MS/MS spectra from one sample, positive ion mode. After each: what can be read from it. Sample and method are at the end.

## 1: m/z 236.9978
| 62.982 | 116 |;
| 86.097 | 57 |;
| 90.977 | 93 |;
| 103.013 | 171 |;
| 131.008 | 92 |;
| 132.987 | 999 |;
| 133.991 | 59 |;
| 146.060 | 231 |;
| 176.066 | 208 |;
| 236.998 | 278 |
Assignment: Reads as inorganic or metal-containing ion. This scan alone may not settle the call. tR 0.4 min.

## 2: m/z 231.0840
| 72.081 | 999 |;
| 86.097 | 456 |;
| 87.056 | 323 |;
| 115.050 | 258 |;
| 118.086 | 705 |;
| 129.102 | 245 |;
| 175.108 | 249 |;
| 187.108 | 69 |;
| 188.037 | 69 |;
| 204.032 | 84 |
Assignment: By mass alone: 115.050 C4H7N2O2+, 87.056 C3H7N2O+. tR 0.4 min.

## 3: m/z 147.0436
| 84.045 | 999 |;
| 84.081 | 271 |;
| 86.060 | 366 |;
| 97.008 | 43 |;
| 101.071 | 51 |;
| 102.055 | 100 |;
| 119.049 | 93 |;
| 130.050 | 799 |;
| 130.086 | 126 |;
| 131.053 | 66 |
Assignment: By mass alone: 86.060 C4H8NO+, 84.081 C5H10N+, 84.045 C4H6NO+. Possible markers: 84.081 (lysine or pipecolate immonium), 84.045 (glutamate or glutamine fragment). tR 0.4 min.

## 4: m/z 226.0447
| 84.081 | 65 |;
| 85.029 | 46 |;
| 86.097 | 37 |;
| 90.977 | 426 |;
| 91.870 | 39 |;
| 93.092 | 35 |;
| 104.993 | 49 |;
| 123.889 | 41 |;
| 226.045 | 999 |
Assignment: Reads as inorganic or metal-containing ion. This scan alone may not settle the call. tR 0.4 min.

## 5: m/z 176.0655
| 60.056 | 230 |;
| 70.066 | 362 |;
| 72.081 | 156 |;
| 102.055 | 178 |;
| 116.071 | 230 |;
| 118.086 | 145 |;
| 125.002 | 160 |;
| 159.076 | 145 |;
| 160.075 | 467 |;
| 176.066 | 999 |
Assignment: By mass alone: 102.055 C4H8NO2+. tR 0.4 min.

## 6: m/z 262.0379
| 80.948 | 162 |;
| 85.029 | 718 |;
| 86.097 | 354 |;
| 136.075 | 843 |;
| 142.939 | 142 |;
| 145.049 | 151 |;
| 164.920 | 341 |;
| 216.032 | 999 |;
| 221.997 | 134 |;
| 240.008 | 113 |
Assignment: [M+H]+ of C9H11NO6S; best candidate, uncertain: tyrosine O-sulfate, NC(Cc1ccc(OS(=O)(=O)O)cc1)C(=O)O. Likely class: Carboxylic acids and derivatives. tR 0.4 min.
Ranked candidates for C9H11NO6S [M+H]+: 63% tyrosine O-sulfate, NC(Cc1ccc(OS(=O)(=O)O)cc1)C(=O)O; 8% N-sulfotyrosine, O=C(O)C(Cc1ccc(O)cc1)NS(=O)(=O)O; 29% other
Peak formulas, by exact mass: 216.032: C8H10NO4S+ (loss of CH2O2); 145.049: C6H9O4+; 136.075: C8H10NO+; 85.029: C4H5O2+

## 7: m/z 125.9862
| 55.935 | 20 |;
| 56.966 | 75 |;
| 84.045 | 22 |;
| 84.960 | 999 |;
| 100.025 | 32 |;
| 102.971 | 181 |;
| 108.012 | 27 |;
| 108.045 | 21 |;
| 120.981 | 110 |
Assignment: Reads as calcium adduct ion (CaC3H4NO2+). tR 0.4 min.

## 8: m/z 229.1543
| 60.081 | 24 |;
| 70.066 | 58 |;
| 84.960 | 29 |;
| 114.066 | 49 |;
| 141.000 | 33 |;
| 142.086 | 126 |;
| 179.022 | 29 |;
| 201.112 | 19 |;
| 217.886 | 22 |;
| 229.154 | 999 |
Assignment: Ion formula probably C11H21N2O3+. tR 0.4 min.

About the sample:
Organism or sample type: Homo sapiens
MS platform: Q Exactive
Sample: material: blood plasma
Dataset: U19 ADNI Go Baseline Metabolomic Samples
